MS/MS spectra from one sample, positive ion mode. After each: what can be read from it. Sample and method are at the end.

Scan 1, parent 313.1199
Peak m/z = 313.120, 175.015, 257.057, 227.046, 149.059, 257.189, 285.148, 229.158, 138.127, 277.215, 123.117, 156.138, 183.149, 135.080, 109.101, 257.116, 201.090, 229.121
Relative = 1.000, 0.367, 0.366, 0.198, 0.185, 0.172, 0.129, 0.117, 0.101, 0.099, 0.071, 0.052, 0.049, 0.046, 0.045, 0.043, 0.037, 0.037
Mass differences fit C4H8 to 257.057. By mass alone: 138.127 C9H16N+, 123.117 C9H15+, 109.101 C8H13+. RT 12.3 min.

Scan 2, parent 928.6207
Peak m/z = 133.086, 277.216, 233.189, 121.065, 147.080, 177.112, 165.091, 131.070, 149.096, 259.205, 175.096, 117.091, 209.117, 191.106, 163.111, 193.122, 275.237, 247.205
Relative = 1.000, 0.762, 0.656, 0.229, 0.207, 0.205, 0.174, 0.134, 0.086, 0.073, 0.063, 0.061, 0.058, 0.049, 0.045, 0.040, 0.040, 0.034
Tentatively CCCCCCCCc1ccc(OCCOCCOCCOCCOCCOCCOCCOCCOCCOCCOCCOCCOCCOCCOCCOCCO)cc1 or a related isomer (C46H86O17, [M+NH4]+). Confidence 0.50. RT 13.5 min.
Chance of each structure for C46H86O17 [M+NH4]+: 27% CC(C)(C)CC(C)(C)c1ccc(OCCOCCOCCOCCOCCOCCOCCOCCOCCOCCOCCOCCOCCOCCOCCOCCO)cc1 | 13% CCCCCCCCc1ccc(OCCOCCOCCOCCOCCOCCOCCOCCOCCOCCOCCOCCOCCOCCOCCOCCO)cc1 | 60% other
Assigned peaks: 117.091: C6H13O2+ | 121.065: C8H9O+ | 131.070: C6H11O3+ | 133.086: C6H13O3+ | 147.080: C10H11O+ | 149.096: C10H13O+ | 163.111: C11H15O+ | 165.091: C10H13O2+ | 175.096: C8H15O4+ | 177.112: C8H17O4+ | 191.106: C12H15O2+ | 193.122: C12H17O2+ | 209.117: C12H17O3+ | 233.189: C16H25O+ | 259.205: C18H27O+ | 275.237: C19H31O+ | 277.216: C18H29O2+

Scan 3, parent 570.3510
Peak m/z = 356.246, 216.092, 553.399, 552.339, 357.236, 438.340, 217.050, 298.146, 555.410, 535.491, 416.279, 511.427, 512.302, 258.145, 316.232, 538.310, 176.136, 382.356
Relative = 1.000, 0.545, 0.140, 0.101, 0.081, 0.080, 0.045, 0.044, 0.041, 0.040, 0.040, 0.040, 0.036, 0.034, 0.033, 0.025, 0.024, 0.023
Mass differences fit H2O to 552.339. Tentative formulas, best first: C32H48N3O6+ (score 0.13, explains 71%). RT 12.3 min.

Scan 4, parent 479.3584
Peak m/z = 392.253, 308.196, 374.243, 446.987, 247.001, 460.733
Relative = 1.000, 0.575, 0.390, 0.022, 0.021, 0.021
Tentative formulas, best first: C26H47N4O4+ (score 0.09, explains 73%). RT 11.6 min.

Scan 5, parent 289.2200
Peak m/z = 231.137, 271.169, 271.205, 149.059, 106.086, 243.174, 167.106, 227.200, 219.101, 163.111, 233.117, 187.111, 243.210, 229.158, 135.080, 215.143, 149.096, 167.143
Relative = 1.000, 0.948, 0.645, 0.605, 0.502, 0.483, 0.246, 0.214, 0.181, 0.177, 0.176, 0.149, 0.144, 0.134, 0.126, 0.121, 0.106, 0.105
By mass alone: 106.086 C4H12NO2+. RT 12.3 min.

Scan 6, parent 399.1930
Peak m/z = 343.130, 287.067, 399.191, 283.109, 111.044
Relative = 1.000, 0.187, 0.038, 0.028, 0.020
Mass differences fit C4H8 to 343.130. Tentative formulas, best first: C20H32O6P+ (score 0.33, explains 100%). RT 13.2 min.

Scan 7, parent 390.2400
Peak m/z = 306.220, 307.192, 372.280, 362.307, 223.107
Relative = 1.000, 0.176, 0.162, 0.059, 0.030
Tentative formulas, best first: C26H32NO2+ (score 0.18, explains 60%); C19H37NO5P+ (score 0.09, explains 60%). RT 12.0 min.

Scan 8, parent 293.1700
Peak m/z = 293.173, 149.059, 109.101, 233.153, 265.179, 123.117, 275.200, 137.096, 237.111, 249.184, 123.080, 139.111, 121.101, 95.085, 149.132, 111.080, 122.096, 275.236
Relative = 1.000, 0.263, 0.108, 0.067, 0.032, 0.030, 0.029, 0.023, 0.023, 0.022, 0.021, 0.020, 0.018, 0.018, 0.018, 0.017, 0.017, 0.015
By mass alone: 149.132 C11H17+, 123.117 C9H15+, 122.096 C8H12N+, 121.101 C9H13+, 109.101 C8H13+, 95.085 C7H11+. RT 13.6 min.

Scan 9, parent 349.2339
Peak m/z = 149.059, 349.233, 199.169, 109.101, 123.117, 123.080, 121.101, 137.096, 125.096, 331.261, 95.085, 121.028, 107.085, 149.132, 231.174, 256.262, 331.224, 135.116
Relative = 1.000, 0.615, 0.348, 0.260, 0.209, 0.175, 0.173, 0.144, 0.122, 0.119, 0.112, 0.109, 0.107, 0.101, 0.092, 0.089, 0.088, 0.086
Tentative formulas, best first: C21H33O4+ (score 0.57, explains 88%); C19H34NaO4+ (score 0.09, explains 92%). The first would be C21H32O4 as [M+H]+. Assuming C21H33O4+: fragment formulas: 331.224 C21H31O3+, 231.174 C16H23O+, 199.169 C12H23O2+, 149.132 C11H17+, 149.059 C9H9O2+, 137.096 C9H13O+, 135.116 C10H15+, 125.096 C8H13O+, 123.117 C9H15+, 123.080 C8H11O+, 121.101 C9H13+, 121.028 C7H5O2+, 109.101 C8H13+, 107.085 C8H11+, 95.085 C7H11+. RT 12.8 min.

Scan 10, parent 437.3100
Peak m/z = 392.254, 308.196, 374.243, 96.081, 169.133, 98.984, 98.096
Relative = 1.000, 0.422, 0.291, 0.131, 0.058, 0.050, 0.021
Ion formula probably C23H41N4O4+. Confidence 0.54. RT 12.0 min.
Assigned peaks: 96.081: C6H10N+ | 169.133: C9H17N2O+ | 308.196: C16H26N3O3+ | 374.243: C21H32N3O3+ (loss of C2H9NO) | 392.254: C21H34N3O4+ (loss of C2H7N)

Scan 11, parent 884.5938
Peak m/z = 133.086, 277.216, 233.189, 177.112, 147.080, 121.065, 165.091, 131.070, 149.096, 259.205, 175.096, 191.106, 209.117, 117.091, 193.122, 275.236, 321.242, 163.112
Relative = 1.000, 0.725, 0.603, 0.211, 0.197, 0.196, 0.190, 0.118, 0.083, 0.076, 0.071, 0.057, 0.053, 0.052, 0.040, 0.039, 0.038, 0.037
C44H86NO16+; most likely C44H82O16 as [M+NH4]+. No structure assigned. Confidence 0.72. RT 13.6 min.
Chance of each structure for C44H82O16 [M+NH4]+: 24% CC(C)(C)CC(C)(C)c1ccc(OCCOCCOCCOCCOCCOCCOCCOCCOCCOCCOCCOCCOCCOCCOCCO)cc1 | 12% CCCCCCCCc1ccc(OCCOCCOCCOCCOCCOCCOCCOCCOCCOCCOCCOCCOCCOCCOCCO)cc1 | 64% other
Assigned peaks: 117.091: C6H13O2+ | 121.065: C8H9O+ | 131.070: C6H11O3+ | 133.086: C6H13O3+ | 147.080: C10H11O+ | 149.096: C10H13O+ | 165.091: C10H13O2+ | 175.096: C8H15O4+ | 177.112: C8H17O4+ | 191.106: C12H15O2+ | 209.117: C12H17O3+ | 233.189: C16H25O+ | 259.205: C18H27O+ | 277.216: C18H29O2+

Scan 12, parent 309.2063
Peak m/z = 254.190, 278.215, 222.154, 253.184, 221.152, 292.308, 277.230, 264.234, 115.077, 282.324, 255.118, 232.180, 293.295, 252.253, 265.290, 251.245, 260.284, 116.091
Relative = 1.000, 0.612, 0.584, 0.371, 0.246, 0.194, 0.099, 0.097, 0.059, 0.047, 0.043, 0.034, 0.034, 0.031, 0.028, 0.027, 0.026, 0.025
Ion formula C18H29O4+; adduct and structure open. A better scan would help confirm this. Some main peaks are unassigned, so the spectrum may be mixed. RT 12.2 min.

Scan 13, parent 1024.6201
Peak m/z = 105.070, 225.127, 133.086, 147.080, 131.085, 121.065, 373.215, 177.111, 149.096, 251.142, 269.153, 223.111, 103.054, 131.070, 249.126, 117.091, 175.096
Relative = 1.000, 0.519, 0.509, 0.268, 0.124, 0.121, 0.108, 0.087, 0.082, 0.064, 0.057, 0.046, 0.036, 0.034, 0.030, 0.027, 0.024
By mass alone: 131.085 C10H11+, 105.070 C8H9+. RT 13.5 min.

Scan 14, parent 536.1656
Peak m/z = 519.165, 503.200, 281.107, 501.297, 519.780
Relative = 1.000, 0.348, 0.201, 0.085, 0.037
Reads as siloxane background ion. A better scan would help confirm this. Confidence 0.93. RT 12.6 min.

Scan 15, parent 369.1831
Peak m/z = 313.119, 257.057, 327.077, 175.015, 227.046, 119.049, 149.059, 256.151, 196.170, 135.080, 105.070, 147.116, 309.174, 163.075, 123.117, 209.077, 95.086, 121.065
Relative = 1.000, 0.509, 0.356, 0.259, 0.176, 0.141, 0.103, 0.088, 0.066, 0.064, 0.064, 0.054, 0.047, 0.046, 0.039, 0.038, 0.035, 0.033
Ion formula probably C21H25N2O4+. A better scan would help confirm this. Confidence 0.68. RT 11.8 min.
Assigned peaks: 105.070: C8H9+ | 119.049: C8H7O+ | 135.080: C9H11O+ | 147.116: C11H15+ | 149.059: C9H9O2+ | 163.075: C10H11O2+ | 227.046: C12H7N2O3+ | 257.057: C13H9N2O4+ | 313.119: C17H17N2O4+ (loss of C4H8)

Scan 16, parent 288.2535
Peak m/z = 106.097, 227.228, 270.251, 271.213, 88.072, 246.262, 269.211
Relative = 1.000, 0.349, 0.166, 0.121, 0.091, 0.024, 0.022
Ion formula C16H34NO3+; adduct and structure open. A better scan would help confirm this. Some main peaks are unassigned, so the spectrum may be mixed. RT 13.3 min.

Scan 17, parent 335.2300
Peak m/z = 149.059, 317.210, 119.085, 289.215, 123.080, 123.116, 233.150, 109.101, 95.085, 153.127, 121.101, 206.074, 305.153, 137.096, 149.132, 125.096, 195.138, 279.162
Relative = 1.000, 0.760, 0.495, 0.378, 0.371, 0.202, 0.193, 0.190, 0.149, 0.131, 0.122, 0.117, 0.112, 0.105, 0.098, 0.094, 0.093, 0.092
By mass alone: 123.116 C9H15+, 121.101 C9H13+, 119.085 C9H11+, 109.101 C8H13+, 95.085 C7H11+. RT 12.7 min.

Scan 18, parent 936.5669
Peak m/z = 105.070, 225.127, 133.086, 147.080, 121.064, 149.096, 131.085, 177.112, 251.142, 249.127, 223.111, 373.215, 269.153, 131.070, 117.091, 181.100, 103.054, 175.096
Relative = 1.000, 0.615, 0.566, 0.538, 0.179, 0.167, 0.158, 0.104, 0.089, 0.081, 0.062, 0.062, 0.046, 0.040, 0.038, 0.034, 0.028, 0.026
By mass alone: 131.085 C10H11+, 105.070 C8H9+. RT 13.7 min.

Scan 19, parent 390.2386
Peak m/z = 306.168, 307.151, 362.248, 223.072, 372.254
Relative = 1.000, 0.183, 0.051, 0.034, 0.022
Tentative formulas, best first: C21H32N3O4+ (score 0.10, explains 81%). RT 13.1 min.

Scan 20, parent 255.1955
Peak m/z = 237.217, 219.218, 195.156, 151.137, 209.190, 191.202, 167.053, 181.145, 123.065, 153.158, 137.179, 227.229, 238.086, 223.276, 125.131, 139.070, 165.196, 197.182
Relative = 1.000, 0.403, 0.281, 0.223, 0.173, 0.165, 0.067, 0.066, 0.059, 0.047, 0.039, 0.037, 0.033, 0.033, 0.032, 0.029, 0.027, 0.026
Ion formula probably C15H27O3+. A better scan would help confirm this. Some main peaks are unassigned, so the spectrum may be mixed. RT 13.0 min.

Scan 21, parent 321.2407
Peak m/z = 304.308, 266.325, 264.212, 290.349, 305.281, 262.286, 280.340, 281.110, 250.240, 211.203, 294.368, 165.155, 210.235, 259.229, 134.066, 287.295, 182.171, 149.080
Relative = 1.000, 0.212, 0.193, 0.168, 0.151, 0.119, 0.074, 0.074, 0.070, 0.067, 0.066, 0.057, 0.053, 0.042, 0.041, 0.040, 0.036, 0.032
Ion formula probably C20H33O3+. A better scan would help confirm this. RT 13.3 min.

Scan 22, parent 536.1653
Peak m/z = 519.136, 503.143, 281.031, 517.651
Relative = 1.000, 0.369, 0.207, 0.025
Reads as siloxane background ion. A better scan would help confirm this. Confidence 0.93. RT 13.8 min.

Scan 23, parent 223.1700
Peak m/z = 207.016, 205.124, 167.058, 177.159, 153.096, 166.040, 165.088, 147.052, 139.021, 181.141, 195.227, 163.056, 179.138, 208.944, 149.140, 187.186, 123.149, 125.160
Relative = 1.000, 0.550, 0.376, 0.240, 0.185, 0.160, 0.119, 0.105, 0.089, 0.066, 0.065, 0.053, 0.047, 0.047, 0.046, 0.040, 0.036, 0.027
Ion formula C14H23O2+; adduct and structure open. A better scan would help confirm this. Some main peaks are unassigned, so the spectrum may be mixed. RT 12.9 min.

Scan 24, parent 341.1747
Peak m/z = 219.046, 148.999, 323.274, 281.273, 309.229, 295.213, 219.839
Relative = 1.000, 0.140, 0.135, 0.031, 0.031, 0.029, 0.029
Ion formula C21H25O4+; adduct and structure open. A better scan would help confirm this. Some main peaks are unassigned, so the spectrum may be mixed. RT 12.3 min.

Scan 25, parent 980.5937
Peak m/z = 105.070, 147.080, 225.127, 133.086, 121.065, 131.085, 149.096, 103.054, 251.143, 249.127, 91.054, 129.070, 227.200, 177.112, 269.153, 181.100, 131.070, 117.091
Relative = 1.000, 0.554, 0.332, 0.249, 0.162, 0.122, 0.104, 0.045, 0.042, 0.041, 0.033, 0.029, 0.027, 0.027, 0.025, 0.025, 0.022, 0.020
By mass alone: 131.085 C10H11+, 105.070 C8H9+. RT 13.6 min.

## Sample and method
Source: Homo sapiens
Acquired on: LTQ Orbitrap Velos
Treatment: icMERS-CoV infection
Time: 36 h
Method: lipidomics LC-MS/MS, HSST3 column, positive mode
Material: primary lung fibroblasts
Study: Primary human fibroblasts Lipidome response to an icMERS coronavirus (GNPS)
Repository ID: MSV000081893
